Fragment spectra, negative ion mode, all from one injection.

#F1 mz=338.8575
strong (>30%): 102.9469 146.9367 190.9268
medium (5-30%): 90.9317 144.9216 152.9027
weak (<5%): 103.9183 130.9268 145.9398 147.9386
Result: Likely inorganic or metal-containing ion. Confidence 0.80. Observed at 0.5 min. CE 30.

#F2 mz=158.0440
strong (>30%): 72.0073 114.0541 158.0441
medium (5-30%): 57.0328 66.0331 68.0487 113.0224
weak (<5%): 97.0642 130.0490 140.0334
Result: Losses from the precursor: CO2 to 114.0541, CH3NO to 113.0224. No confident formula. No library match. Observed at 1.0 min. CE 30.

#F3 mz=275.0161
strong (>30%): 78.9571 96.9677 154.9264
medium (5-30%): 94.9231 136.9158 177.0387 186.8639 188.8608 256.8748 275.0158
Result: Ion formula C6H12O10P-; adduct and structure open. This ion alone may not settle the call. Some main peaks are unassigned, so the spectrum may be mixed. The spectrum may be mixed. Observed at 1.1 min. CE 30.

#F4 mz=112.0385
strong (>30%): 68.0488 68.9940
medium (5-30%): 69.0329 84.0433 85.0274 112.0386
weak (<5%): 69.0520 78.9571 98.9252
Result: Losses from the precursor: HNCO to 69.0329, CO2 to 68.0488. No confident formula. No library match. Observed at 1.1 min. CE 30.

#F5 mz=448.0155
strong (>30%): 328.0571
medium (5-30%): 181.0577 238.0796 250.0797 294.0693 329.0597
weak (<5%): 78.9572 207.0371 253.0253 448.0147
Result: Tentative composition C10H16N3O13P2-. This ion alone may not settle the call. Observed at 1.1 min. CE 30.

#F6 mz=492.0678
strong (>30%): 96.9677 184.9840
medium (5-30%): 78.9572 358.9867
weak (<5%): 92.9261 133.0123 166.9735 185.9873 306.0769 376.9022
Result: Likely inorganic or metal-containing ion. Confidence 0.65. Observed at 1.2 min. CE 30.

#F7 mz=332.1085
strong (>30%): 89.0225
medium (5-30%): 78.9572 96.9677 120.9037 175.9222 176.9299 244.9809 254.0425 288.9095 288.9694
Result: Tentative composition C12H18N3O8-. This ion alone may not settle the call. Confidence 0.55. Observed at 1.7 min. CE 30.

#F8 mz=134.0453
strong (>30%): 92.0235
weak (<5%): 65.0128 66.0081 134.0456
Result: Tentative composition C4H8NO4-. Some main peaks are unassigned, so the spectrum may be mixed. Observed at 2.6 min. CE 30.

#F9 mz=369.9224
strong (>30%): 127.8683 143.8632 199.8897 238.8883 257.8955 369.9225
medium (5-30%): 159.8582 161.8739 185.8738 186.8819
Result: Likely inorganic or metal-containing ion. Confidence 0.80. Observed at 4.0 min. CE 30.

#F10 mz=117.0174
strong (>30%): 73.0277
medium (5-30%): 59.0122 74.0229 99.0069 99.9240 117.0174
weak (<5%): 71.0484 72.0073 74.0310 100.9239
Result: Losses from the precursor: H2O to 99.0069, CO2 to 73.0277. No confident formula. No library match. Observed at 4.3 min. CE 30.

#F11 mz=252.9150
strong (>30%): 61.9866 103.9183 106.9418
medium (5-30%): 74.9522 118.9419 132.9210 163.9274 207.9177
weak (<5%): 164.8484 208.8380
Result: Likely inorganic or metal-containing ion. Confidence 0.80. Observed at 4.5 min. CE 30.

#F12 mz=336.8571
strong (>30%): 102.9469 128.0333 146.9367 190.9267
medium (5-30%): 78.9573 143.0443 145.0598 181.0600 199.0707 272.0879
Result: Likely inorganic or metal-containing ion. A better scan would help confirm this. Confidence 0.78. Observed at 5.6 min. CE 30.

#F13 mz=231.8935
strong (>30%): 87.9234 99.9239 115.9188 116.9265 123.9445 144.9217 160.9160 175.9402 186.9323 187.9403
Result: Likely inorganic or metal-containing ion. Confidence 0.80. The spectrum may be mixed. Observed at 5.9 min. CE 30.

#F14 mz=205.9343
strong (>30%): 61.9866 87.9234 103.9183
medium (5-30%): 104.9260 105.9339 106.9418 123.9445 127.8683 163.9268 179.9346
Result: Likely inorganic or metal-containing ion. Confidence 0.80. The spectrum may be mixed. Observed at 6.1 min. CE 30.

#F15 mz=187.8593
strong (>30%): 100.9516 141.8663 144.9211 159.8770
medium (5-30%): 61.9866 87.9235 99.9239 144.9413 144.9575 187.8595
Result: Likely inorganic or metal-containing ion. Confidence 0.80. The spectrum may be mixed. Observed at 6.5 min. CE 30.

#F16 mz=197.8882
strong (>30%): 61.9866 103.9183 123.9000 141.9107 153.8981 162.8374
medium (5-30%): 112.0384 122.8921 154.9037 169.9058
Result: Likely inorganic or metal-containing ion. Confidence 0.80. The spectrum may be mixed. Observed at 6.6 min. CE 30.

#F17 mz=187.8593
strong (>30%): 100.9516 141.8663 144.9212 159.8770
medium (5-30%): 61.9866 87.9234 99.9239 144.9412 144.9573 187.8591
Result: Likely inorganic or metal-containing ion. Confidence 0.80. The spectrum may be mixed. Observed at 6.9 min. CE 30.

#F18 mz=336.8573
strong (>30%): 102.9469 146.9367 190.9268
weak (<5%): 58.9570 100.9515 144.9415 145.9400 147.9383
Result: Likely inorganic or metal-containing ion. Confidence 0.80. Observed at 7.0 min. CE 30.

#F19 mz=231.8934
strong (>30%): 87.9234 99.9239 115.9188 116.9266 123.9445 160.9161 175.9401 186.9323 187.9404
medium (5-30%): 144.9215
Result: Likely inorganic or metal-containing ion. Confidence 0.80. The spectrum may be mixed. Observed at 7.0 min. CE 30.

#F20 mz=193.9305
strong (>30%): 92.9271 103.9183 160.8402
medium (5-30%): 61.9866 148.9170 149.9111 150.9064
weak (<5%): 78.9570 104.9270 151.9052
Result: Likely inorganic or metal-containing ion. Confidence 0.80. Observed at 7.0 min. CE 30.

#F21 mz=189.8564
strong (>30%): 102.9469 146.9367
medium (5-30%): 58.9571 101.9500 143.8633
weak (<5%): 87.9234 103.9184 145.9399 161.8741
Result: Likely inorganic or metal-containing ion. Confidence 0.80. Observed at 7.3 min. CE 30.

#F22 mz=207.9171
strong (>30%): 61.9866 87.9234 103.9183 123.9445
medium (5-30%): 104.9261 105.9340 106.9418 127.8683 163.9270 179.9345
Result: Likely inorganic or metal-containing ion. A better scan would help confirm this. Confidence 0.78. The spectrum may be mixed. Observed at 7.7 min. CE 30.

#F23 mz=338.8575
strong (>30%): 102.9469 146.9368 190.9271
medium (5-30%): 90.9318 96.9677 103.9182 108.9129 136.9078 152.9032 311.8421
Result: Likely inorganic or metal-containing ion. Confidence 0.80. Observed at 8.0 min. CE 30.

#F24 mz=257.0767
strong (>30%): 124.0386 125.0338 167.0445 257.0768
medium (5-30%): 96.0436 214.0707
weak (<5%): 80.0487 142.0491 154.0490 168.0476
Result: Ion formula C10H13N2O6-; adduct and structure open. This ion alone may not settle the call. Observed at 8.0 min. CE 30.

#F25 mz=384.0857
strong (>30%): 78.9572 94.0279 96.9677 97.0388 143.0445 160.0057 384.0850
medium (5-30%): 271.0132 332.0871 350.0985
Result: Ion formula C15H18N3O7S-; adduct and structure open. This ion alone may not settle the call. Observed at 8.1 min. CE 30.

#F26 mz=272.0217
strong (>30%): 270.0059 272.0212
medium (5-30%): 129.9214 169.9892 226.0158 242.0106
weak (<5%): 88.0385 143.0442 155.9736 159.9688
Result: Losses from the precursor: CH2O to 242.0106. Tentative formulas, best first: C13H7ClN3O2- (score 0.16, explains 39%). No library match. Observed at 8.1 min. CE 30.

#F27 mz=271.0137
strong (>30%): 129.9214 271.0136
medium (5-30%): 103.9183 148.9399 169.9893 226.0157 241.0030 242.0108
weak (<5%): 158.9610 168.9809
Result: Likely inorganic or metal-containing ion. Confidence 0.80. Observed at 8.2 min. CE 30.

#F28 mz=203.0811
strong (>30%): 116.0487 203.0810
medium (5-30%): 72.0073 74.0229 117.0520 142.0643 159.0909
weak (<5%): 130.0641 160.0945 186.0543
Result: Ion formula C11H11N2O2-; adduct and structure open. A better scan would help confirm this. Observed at 8.2 min. CE 30.

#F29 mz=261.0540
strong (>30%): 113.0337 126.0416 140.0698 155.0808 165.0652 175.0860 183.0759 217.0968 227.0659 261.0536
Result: Ion formula C9H13N2O5S-; adduct and structure open. A better scan would help confirm this. Observed at 8.2 min. CE 30.

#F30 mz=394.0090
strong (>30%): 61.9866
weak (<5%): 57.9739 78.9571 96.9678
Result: Likely inorganic or metal-containing ion. Confidence 0.65. The spectrum may be mixed. Observed at 8.2 min. CE 30.

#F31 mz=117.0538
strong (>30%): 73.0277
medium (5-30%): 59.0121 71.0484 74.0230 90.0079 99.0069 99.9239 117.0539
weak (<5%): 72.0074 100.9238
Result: Tentative composition C5H9O3-. The spectrum may be mixed. Observed at 8.3 min. CE 30.

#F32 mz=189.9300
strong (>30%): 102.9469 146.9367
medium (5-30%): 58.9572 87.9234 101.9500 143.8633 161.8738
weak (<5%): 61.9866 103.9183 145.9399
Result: Likely inorganic or metal-containing ion. Confidence 0.80. The spectrum may be mixed. Observed at 8.6 min. CE 30.

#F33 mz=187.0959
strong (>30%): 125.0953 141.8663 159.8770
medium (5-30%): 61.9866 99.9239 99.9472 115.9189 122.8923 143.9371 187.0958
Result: Tentative composition C9H15O4-. Some main peaks are unassigned, so the spectrum may be mixed. Observed at 9.0 min. CE 30.

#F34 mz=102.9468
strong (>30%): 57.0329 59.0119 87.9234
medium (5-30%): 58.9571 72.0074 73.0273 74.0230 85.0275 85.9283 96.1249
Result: Losses from the precursor: CO2 to 58.9571. No confident formula. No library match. Observed at 9.1 min. CE 30.

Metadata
Source: Homo sapiens
Material: colorectal cancer cells
Method: negative mode, HSS T3 reversed phase
Genotype: SIRT3 knockdown (shSIRT3)
Treatment: nicotinamide 10 mM for 6 h, then pyruvate deprivation
Strain: RKO
Time: 72 h pyruvate deprivation
Data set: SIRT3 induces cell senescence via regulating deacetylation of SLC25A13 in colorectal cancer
